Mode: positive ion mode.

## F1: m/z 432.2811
87.0443	100	C4H7O2+
89.0599	18	C4H9O2+ (*CCOCCO)
95.0493	5	C6H7O+
113.0598	13	C6H9O2+
131.0705	16	C6H11O3+
133.0861	13	C6H13O3+ (*CCOCCOCCO)
157.0865	4	C8H13O3+
175.0970	12	C8H15O4+
351.2025	6	C16H31O8+ (loss of C2H11NO2)
Annotation: Likely Nonaethylene glycol, OCCOCCOCCOCCOCCOCCOCCOCCOCCO (C18H38O10, [M+NH4]+). Likely class: Organooxygen compounds. (p = 0.77). RT = 273 s.
Ranked candidates for C18H38O10 [M+NH4]+: Nonaethylene glycol, OCCOCCOCCOCCOCCOCCOCCOCCOCCO (77%) | something else (23%)

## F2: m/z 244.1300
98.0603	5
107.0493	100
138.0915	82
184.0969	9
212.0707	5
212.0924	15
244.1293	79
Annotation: Low-mass fragments fit 138.0915 C8H12NO+, 107.0493 C7H7O+. Ranked ion formulas (unconfirmed): C10H18N3O4+, score 0.12. RT = 273 s

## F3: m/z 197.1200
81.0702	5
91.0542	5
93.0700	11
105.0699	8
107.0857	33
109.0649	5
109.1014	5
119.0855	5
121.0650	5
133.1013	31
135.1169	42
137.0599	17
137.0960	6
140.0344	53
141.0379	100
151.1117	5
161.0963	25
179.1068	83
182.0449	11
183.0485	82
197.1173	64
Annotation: Ion C11H17O3+, likely [M+H]+ of C11H16O3; structure open. RT = 273 s

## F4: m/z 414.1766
89.0598	39	C4H9O2+
99.0442	25	C5H7O2+
115.0755	62	C6H11O2+
133.0862	29	C6H13O3+
215.1072	20	C14H15O2+ (loss of C5H13NO7)
227.1077	23	C15H15O2+ (loss of C4H13NO7)
229.1223	24	C15H17O2+ (loss of C4H11NO7)
231.1012	22	C14H15O3+ (loss of C5H13NO6)
245.1174	23	C15H17O3+ (loss of C4H11NO6)
255.1020	28	C16H15O3+ (loss of C3H13NO6)
257.1178	23	C16H17O3+ (loss of C3H11NO6)
259.0969	23
259.1323	19
273.1126	38	C16H17O4+ (loss of C3H11NO5)
287.1281	34	C17H19O4+ (loss of C2H9NO5)
291.1234	21	C16H19O5+ (loss of C3H9NO4)
301.1075	39	C17H17O5+ (loss of C2H11NO4)
305.1389	23	C17H21O5+ (loss of C2H7NO4)
315.1229	36	C18H19O5+ (loss of CH9NO4)
315.1596	19
319.1184	43	C17H19O6+ (loss of C2H9NO3)
329.1022	19	C18H17O6+ (loss of CH11NO3)
333.1337	53	C18H21O6+ (loss of CH7NO3)
333.1699	23
337.1291	28	C17H21O7+ (loss of C2H7NO2)
347.1139	41	C18H19O7+ (loss of CH9NO2)
351.1445	43	C18H23O7+ (loss of CH5NO2)
361.1287	59	C19H21O7+ (loss of 2 H2O + NH3)
361.1664	33
365.1248	36	C18H21O8+ (loss of CH7NO)
379.1007	20
379.1395	100	C19H23O8+ (loss of H2O + NH3)
379.1775	27
396.1658	23	C19H26NO8+ (loss of H2O)
397.1495	63	C19H25O9+ (loss of NH3)
414.1728	24	C19H28NO9+ (precursor)
Annotation: Composition C19H28NO9+; not identified further. This scan alone may not settle the call. (p = 0.98). RT = 274 s

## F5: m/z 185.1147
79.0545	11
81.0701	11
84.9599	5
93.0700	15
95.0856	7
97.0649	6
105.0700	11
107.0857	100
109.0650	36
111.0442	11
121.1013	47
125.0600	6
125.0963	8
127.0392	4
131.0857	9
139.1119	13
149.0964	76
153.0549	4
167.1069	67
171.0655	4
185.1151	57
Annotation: Composition C8H18NaO3+; not identified further. This ion alone may not settle the call. RT = 275 s

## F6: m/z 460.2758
89.0599	36	C4H9O2+ (*CCOCCO)
117.0548	100	C5H9O3+
133.0862	27	C6H13O3+ (*CCOCCOCCO)
161.0812	12	C7H13O4+
177.1125	7	C8H17O4+ (*CCOCCOCCOCCO)
443.2462	5
Annotation: Likely COC(=O)COCCOCCOCCOCCOCCOCCOCCOCCO (C19H38O11, [M+NH4]+). Likely class: Carboxylic acids and derivatives. (p = 0.73). RT = 276 s.
Ranked candidates for C19H38O11 [M+NH4]+: COC(=O)COCCOCCOCCOCCOCCOCCOCCOCCO (73%) | O=C(O)CCOCCOCCOCCOCCOCCOCCOCCOCCO (5%) | something else (22%)

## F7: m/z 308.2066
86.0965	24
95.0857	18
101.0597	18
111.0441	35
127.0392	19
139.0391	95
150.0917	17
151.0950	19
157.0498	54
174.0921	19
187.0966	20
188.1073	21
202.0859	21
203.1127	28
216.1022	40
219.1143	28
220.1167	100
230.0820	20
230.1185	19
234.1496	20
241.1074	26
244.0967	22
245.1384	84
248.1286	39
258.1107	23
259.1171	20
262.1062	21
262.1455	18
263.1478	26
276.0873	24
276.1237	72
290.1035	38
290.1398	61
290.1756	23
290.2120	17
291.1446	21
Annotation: Losses from the precursor: C2H7N to 263.1478. Low-mass fragments fit 150.0917 C9H12NO+, 101.0597 C5H9O2+, 95.0857 C7H11+, 86.0965 C5H12N+. RT = 278 s

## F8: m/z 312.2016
87.0443	7	C4H7O2+
89.0599	25	C4H9O2+
101.0599	15	C5H9O2+
113.0599	100	C6H9O2+ (loss of C7H21NO5)
117.0548	6	C5H9O3+ (loss of C8H21NO4)
131.0705	11	C6H11O3+ (loss of C7H19NO4)
133.0861	11	C6H13O3+ (loss of C7H17NO4)
145.0862	8	C7H13O3+ (loss of C6H17NO4)
163.0392	5
175.0969	10
177.1125	7	C8H17O4+ (loss of C5H13NO3)
263.1493	8	C12H23O6+ (loss of CH7NO)
295.1766	12	C13H27O7+ (loss of NH3)
Annotation: Tentative composition C13H30NO7+. This scan alone may not settle the call. (p = 0.74). RT = 278 s

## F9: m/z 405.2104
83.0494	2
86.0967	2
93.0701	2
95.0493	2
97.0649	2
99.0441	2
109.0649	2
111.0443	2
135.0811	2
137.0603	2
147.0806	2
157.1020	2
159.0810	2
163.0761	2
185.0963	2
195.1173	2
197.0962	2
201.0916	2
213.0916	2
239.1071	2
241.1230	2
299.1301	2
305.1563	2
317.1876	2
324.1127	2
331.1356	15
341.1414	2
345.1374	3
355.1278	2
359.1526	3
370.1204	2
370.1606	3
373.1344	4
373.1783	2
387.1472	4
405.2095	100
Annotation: Low-mass fragments fit 157.1020 C12H13+, 137.0603 C8H9O2+, 135.0811 C9H11O+, 111.0443 C6H7O2+, 109.0649 C7H9O+, 99.0441 C5H7O2+, 97.0649 C6H9O+, 95.0493 C6H7O+, 93.0701 C7H9+, 86.0967 C5H12N+, 83.0494 C5H7O+. RT = 279 s

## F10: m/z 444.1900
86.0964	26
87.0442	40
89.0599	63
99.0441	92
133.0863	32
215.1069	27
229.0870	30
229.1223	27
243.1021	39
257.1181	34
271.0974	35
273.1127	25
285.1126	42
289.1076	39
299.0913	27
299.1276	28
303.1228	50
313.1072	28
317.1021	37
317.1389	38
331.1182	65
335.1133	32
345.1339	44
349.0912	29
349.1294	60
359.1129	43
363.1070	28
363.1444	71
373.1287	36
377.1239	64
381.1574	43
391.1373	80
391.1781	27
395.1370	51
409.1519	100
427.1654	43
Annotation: Losses from the precursor: H2O + NH3 to 409.1519. Low-mass fragments fit 133.0863 C6H13O3+, 99.0441 C5H7O2+, 89.0599 C4H9O2+, 87.0442 C4H7O2+, 86.0964 C5H12N+. RT = 280 s

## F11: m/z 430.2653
87.0442	49	C4H7O2+
89.0598	30	C4H9O2+
99.0441	100	C5H7O2+
117.0547	13	C5H9O3+
131.0704	27	C6H11O3+
133.0860	19	C6H13O3+
161.0810	6	C7H13O4+
175.0966	7	C8H15O4+
177.1123	5	C8H17O4+
413.2384	5	C18H37O10+ (loss of NH3)
Annotation: Tentatively COC(=O)CCOCCOCCOCCOCCOCCOCCOCCO or a related isomer (C18H36O10, [M+NH4]+). (p = 0.51). RT = 280 s.
Ranked candidates for C18H36O10 [M+NH4]+: COC(=O)CCOCCOCCOCCOCCOCCOCCOCCO (27%) | something else (73%)

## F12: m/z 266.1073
157.0498	8
182.0498	100	C6H8N5S+ (*Nc1nc(SC)nc2nc[nH]c12)
231.0701	7	C11H11N4S+ (loss of H2O + NH3)
248.0967	15	C11H14N5S+ (loss of H2O)
266.1070	60	C11H16N5OS+ (precursor)
Annotation: Likely CSc1nc(NCC=C(C)CO)c2[nH]cnc2n1 (C11H15N5OS, [M+H]+). Likely class: Imidazopyrimidines. (p = 0.80). RT = 281 s.
Ranked candidates for C11H15N5OS [M+H]+: CSc1nc(NCC=C(C)CO)c2[nH]cnc2n1 (80%) | something else (20%)

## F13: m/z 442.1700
169.0500	23	C8H9O4+
215.1073	25	C14H15O2+
227.1071	28	C15H15O2+
257.1176	28	C16H17O3+ (loss of C4H11NO7)
259.0964	24	C15H15O4+ (loss of C5H13NO6)
269.1173	28	C17H17O3+ (loss of C3H11NO7)
273.1123	31	C16H17O4+ (loss of C4H11NO6)
283.0968	30	C17H15O4+ (loss of C3H13NO6)
283.1331	29	C18H19O3+ (loss of C2H9NO7)
287.0920	24
287.1278	30	C17H19O4+ (loss of C3H9NO6)
301.1075	39	C17H17O5+ (loss of C3H11NO5)
311.1279	23	C19H19O4+ (loss of CH9NO6)
315.1230	37	C18H19O5+ (loss of C2H9NO5)
319.1178	28	C17H19O6+ (loss of C3H9NO4)
329.1019	42	C18H17O6+ (loss of C2H11NO4)
329.1392	37	C19H21O5+ (loss of CH7NO5)
333.1338	36	C18H21O6+ (loss of C2H7NO4)
343.1234	31
343.1526	36
347.1126	55	C18H19O7+ (loss of C2H9NO3)
347.1502	32	C19H23O6+ (loss of CH5NO4)
361.1285	61	C19H21O7+ (loss of CH7NO3)
361.1673	27
365.1196	28
371.1494	24
375.1046	43
379.1393	51	C19H23O8+ (loss of CH5NO2)
389.1155	39
389.1653	52
393.1155	40
407.1283	100
407.1728	37
410.1396	30
425.1399	73
442.1645	25
Annotation: Ion C20H28NO10+, likely [M+NH4]+ of C20H24O10; structure open. (p = 0.96). RT = 282 s

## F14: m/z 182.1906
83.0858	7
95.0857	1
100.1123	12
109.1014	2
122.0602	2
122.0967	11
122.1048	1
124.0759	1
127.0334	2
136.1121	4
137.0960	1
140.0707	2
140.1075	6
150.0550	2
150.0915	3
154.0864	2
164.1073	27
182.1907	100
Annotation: Composition C12H24N+; not identified further. RT = 282 s

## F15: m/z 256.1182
93.0701	4	C7H9+ (loss of C5H9NO5)
136.0759	9	C8H10NO+ (loss of C4H8O4)
150.0547	5	C8H8NO2+ (loss of C4H10O3)
154.1592	7
164.0706	15	C9H10NO2+ (loss of C3H8O3)
168.1015	5	C9H14NO2+ (loss of C3H4O3)
178.1225	7	C11H16NO+ (loss of CH2O4)
182.0815	17	C9H12NO3+ (loss of C3H6O2)
192.0657	27	C10H10NO3+ (loss of C2H8O2)
196.0980	32	C10H14NO3+ (loss of C2H4O2)
206.1175	9
224.0923	100	C11H14NO4+ (loss of CH4O)
224.1289	8
238.1442	51
Annotation: Ion C12H18NO5+, likely [M+H]+ of C12H17NO5; structure open. (p = 0.90). RT = 283 s.
Ranked candidates for C12H17NO5 [M+H]+: COC(=O)CCC1(C)C=C(CC(=O)OC)NC1=O (8%) | COC(=O)C=C1CNC(=O)C1(C)CCC(=O)OC (6%) | COC(=O)CCC1C(=O)NC2(C)OC(=O)CC12C (4%) | something else (82%)

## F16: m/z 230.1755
112.1122	29	C7H14N+ (loss of C5H10O3)
130.1228	34	C7H16NO+ (*N1CCCCC1CCO)
174.1127	100	C8H16NO3+ (*OC(=O)N1CCCCC1CCO)
230.1754	36	C12H24NO3+ (precursor)
Annotation: Likely Icaridin, CCC(C)OC(=O)N1CCCCC1CCO (C12H23NO3, [M+H]+). (p = 0.81). RT = 283 s.
Ranked candidates for C12H23NO3 [M+H]+: Icaridin, CCC(C)OC(=O)N1CCCCC1CCO (81%) | something else (19%)

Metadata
Source given for the study: environmental samples
Mass spectrometer: Q Exactive
Study design: Untargeted LC-MS/MS of solid-phase extracted dissolved organic matter from coral reef waters around Moorea. Samples include reef and mesocosm incubation waters with corals and algae, plus process blanks.
Material: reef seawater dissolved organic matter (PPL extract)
Extract: solid-phase extraction (PPL)
Setting: coral reef, Moorea
Data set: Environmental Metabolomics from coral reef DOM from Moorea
